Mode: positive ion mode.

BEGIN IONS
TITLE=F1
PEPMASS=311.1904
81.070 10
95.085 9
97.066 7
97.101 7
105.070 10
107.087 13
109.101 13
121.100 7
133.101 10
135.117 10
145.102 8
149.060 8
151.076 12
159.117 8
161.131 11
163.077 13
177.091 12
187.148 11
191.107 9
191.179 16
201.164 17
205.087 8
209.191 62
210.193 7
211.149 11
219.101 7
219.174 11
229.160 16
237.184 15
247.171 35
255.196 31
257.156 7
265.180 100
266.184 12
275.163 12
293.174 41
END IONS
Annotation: Small ions: 145.102 C11H13+, 135.117 C10H15+, 133.101 C10H13+, 109.101 C8H13+, 107.087 C8H11+, 105.070 C8H9+, 97.101 C7H13+, 97.066 C6H9O+, 81.070 C6H9+. Observed at 9.4 min.

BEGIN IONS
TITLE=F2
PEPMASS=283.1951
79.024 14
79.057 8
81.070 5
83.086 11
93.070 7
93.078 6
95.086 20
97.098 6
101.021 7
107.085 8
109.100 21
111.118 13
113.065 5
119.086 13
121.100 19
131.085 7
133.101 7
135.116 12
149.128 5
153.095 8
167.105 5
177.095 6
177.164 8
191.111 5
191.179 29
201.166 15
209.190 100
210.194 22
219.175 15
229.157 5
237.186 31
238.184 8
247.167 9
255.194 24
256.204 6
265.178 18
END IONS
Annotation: Small ions: 133.101 C10H13+, 119.086 C9H11+, 111.118 C8H15+, 95.086 C7H11+, 83.086 C6H11+. Observed at 9.5 min.

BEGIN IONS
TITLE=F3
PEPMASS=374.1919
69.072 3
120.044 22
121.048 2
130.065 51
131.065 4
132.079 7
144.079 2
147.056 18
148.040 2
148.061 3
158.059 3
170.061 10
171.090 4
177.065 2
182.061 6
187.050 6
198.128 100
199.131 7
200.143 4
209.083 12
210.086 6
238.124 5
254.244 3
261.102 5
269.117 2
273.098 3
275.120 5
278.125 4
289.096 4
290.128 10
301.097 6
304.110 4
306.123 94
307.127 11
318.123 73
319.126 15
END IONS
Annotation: Ion C23H24N3O2+, likely [M+H]+ of C23H23N3O2; structure open. This scan alone may not settle the call. Confidence 0.73. Observed at 9.5 min.
Chance of each structure for C23H23N3O2 [M+H]+: Takakiamide, CC(C)=CCn1cc(CC2NC(=O)c3ccccc3NC2=O)c2ccccc21 26%; Aszonalenin, C=CC(C)(C)C12CC3C(=O)Nc4ccccc4C(=O)N3C1Nc1ccccc12 6%; not listed 68%
Assigned peaks: 120.044: C7H6NO+; 130.065: C9H8N+; 147.056: C8H7N2O+; 170.061: C11H8NO+; 182.061: C12H8NO+; 187.050: C10H7N2O2+; 198.128: C14H16N+; 238.124: C16H16NO+; 261.102: C17H13N2O+; 275.120: C18H15N2O+ loss of C5H9NO; 290.128: C18H16N3O+ loss of C5H8O; 301.097: C19H13N2O2+ loss of C4H11N; 306.123: C18H16N3O2+ loss of C5H8; 318.123: C19H16N3O2+ loss of C4H8

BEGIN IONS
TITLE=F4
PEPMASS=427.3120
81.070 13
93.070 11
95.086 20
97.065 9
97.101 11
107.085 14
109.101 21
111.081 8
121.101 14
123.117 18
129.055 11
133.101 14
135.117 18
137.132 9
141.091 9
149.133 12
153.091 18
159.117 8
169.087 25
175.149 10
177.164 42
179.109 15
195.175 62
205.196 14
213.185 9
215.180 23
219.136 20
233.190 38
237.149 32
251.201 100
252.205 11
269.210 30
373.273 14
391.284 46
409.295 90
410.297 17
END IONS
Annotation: Small ions: 159.117 C12H15+, 149.133 C11H17+, 135.117 C10H15+, 123.117 C9H15+, 109.101 C8H13+, 97.101 C7H13+, 95.086 C7H11+, 93.070 C7H9+, 81.070 C6H9+. Observed at 9.5 min.

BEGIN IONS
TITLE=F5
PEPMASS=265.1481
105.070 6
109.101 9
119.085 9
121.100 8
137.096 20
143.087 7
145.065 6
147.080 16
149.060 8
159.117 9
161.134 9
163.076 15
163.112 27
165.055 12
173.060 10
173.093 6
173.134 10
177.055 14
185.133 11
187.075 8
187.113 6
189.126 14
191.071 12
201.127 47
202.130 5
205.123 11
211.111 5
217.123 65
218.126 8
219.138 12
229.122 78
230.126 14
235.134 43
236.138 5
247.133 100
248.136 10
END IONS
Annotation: Small ions: 173.134 C13H17+, 161.134 C12H17+, 143.087 C11H11+. Observed at 9.5 min.

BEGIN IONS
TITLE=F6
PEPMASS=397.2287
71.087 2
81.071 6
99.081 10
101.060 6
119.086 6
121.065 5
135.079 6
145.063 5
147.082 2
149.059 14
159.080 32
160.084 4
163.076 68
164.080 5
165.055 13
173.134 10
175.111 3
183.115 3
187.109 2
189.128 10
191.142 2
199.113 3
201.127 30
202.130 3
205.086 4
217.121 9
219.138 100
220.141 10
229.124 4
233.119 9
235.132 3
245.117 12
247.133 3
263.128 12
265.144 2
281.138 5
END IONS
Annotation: Best ion formula, uncertain: C21H33O7+. Confidence 0.79. Observed at 9.5 min.
Assigned peaks: 81.071: C6H9+; 99.081: C6H11O+; 101.060: C5H9O2+; 119.086: C9H11+; 121.065: C8H9O+; 149.059: C9H9O2+; 159.080: C11H11O+; 163.076: C10H11O2+; 165.055: C9H9O3+; 173.134: C13H17+; 189.128: C13H17O+; 201.127: C14H17O+; 219.138: C14H19O2+; 233.119: C14H17O3+; 263.128: C15H19O4+; 281.138: C15H21O5+

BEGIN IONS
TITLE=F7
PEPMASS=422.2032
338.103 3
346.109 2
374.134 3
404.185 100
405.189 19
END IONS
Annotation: [M+H]+ of C26H23N5O; a weak lead is Linsitinib, CC1(O)CC(c2nc(-c3ccc4ccc(-c5ccccc5)nc4c3)c3c(N)nccn23)C1 or something close to it. This scan alone may not settle the call. Confidence 0.66. Observed at 9.6 min.
Chance of each structure for C26H23N5O [M+H]+: Linsitinib, CC1(O)CC(c2nc(-c3ccc4ccc(-c5ccccc5)nc4c3)c3c(N)nccn23)C1 37%; not listed 63%
Assigned peaks: 404.185: C26H22N5+ loss of H2O

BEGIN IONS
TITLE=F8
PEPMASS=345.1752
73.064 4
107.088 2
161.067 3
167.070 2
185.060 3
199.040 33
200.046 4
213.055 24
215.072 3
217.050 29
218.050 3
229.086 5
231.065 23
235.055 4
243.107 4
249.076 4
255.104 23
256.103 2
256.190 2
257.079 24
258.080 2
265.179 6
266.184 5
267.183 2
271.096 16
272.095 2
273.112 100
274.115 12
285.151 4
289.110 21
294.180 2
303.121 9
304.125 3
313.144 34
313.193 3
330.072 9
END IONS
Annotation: Best ion formula, uncertain: C20H25O5+. Confidence 0.78. Observed at 9.7 min.
Assigned peaks: 199.040: C12H7O3+; 213.055: C13H9O3+; 217.050: C12H9O4+; 229.086: C14H13O3+; 231.065: C13H11O4+; 255.104: C16H15O3+ loss of C4H10O2; 271.096: C16H15O4+ loss of C4H10O; 273.112: C16H17O4+ loss of C4H8O; 303.121: C17H19O5+ loss of C3H6; 313.144: C19H21O4+ loss of CH4O

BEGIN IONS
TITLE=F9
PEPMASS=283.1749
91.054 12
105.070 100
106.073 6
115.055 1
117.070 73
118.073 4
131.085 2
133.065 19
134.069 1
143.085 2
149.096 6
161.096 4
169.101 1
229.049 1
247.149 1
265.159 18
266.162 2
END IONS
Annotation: Small ions: 105.070 C8H9+, 91.054 C7H7+. Candidate ion formulas, none certain: C16H27O2S+ (score 0.26, explains 73%); C12H27O7+ (score 0.10, explains 67%). Observed at 9.7 min.

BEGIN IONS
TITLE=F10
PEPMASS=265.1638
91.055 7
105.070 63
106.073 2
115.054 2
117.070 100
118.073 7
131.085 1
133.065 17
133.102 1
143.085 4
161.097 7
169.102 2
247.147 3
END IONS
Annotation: Candidate ion formulas, none certain: C16H25OS+ (score 0.56, explains 85%); C12H25O6+ (score 0.23, explains 82%). If C16H25OS+: peaks explained: 161.097 C11H13O+, 133.065 C9H9O+, 117.070 C9H9+, 105.070 C8H9+, 91.055 C7H7+. Observed at 9.7 min.

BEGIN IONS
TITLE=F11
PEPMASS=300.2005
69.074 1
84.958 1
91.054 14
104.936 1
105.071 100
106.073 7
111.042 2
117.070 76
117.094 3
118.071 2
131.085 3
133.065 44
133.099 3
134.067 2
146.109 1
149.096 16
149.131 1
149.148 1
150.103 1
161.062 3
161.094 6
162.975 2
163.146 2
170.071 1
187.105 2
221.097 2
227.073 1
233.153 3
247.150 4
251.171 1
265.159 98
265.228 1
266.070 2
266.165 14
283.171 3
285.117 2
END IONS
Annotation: Small ions: 91.054 C7H7+. Observed at 9.7 min.

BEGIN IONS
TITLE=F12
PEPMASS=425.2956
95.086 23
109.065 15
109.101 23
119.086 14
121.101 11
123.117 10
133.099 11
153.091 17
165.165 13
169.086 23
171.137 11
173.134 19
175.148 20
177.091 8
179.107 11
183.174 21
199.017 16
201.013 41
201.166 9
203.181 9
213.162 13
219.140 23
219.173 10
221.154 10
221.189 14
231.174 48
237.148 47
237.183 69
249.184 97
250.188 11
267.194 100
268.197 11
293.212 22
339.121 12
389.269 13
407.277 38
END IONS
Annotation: Best ion formula, uncertain: C24H41O6+. This scan alone may not settle the call. Confidence 0.54. Observed at 9.8 min.
Assigned peaks: 95.086: C7H11+; 109.065: C7H9O+; 109.101: C8H13+; 119.086: C9H11+; 121.101: C9H13+; 123.117: C9H15+; 153.091: C9H13O2+; 165.165: C12H21+; 169.086: C9H13O3+; 173.134: C13H17+; 175.148: C13H19+; 177.091: C11H13O2+; 179.107: C11H15O2+; 183.174: C12H23O+; 201.166: C15H21+; 203.181: C15H23+; 219.140: C14H19O2+; 221.154: C14H21O2+; 221.189: C15H25O+; 231.174: C16H23O+; 237.148: C14H21O3+; 249.184: C16H25O2+; 267.194: C16H27O3+; 293.212: C18H29O3+; 389.269: C24H37O4+ loss of 2 H2O; 407.277: C24H39O5+ loss of H2O

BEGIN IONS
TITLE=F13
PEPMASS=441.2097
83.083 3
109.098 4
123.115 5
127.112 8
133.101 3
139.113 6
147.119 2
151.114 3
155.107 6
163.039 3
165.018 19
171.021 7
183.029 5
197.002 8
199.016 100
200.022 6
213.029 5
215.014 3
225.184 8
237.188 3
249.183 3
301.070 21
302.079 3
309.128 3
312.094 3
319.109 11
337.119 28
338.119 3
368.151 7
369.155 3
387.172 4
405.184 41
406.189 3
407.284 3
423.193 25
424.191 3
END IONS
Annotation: Ion C23H34ClO6+, likely [M+H]+ of C23H33ClO6; structure open. Confidence 0.84. Observed at 9.8 min.
Assigned peaks: 127.112: C8H15O+; 155.107: C9H15O2+; 165.018: C8H5O4+; 171.021: C8H8ClO2+; 183.029: C8H7O5+; 197.002: C9H6ClO3+; 199.016: C9H8ClO3+; 225.184: C14H25O2+; 337.119: C18H22ClO4+; 405.184: C23H30ClO4+ loss of 2 H2O; 423.193: C23H32ClO5+ loss of H2O

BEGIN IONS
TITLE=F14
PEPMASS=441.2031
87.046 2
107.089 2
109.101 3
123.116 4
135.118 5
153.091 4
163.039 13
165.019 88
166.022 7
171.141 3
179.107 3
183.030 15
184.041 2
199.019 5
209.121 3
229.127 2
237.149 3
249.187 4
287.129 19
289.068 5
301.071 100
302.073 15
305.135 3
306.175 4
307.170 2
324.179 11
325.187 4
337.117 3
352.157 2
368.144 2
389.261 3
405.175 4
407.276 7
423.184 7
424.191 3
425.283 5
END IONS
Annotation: Composition C23H34ClO6+; not identified further. This scan alone may not settle the call. Observed at 9.8 min.

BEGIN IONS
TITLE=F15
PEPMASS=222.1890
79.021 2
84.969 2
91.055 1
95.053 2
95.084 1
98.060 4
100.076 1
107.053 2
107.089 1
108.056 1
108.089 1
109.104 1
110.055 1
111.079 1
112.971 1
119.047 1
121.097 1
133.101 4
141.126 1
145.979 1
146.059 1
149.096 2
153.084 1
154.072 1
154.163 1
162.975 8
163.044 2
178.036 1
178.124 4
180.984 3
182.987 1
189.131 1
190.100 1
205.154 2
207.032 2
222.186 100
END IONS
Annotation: No annotation. Observed at 9.8 min.

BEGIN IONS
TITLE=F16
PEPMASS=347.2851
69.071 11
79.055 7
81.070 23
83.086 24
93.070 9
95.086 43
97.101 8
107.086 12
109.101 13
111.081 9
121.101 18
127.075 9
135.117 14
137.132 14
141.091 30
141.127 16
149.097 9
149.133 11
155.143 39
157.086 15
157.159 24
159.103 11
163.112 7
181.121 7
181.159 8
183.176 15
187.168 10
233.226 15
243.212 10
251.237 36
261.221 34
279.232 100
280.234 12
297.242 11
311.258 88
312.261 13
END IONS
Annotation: Small ions: 137.132 C10H17+, 121.101 C9H13+, 109.101 C8H13+, 107.086 C8H11+, 97.101 C7H13+, 95.086 C7H11+, 93.070 C7H9+, 83.086 C6H11+, 81.070 C6H9+, 79.055 C6H7+, 69.071 C5H9+. Observed at 9.9 min.

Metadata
Acquired on: Maxis II HD Bruker q-TOF
Preparation in this study: Natural product library plate 15 injected at 5 or 10 uL; Bruker Maxis II HD q-TOF, data-dependent MS/MS with varied filtering windows.
This injection: method: filtering window 2 Da; material: NIH natural products library plate 15
Data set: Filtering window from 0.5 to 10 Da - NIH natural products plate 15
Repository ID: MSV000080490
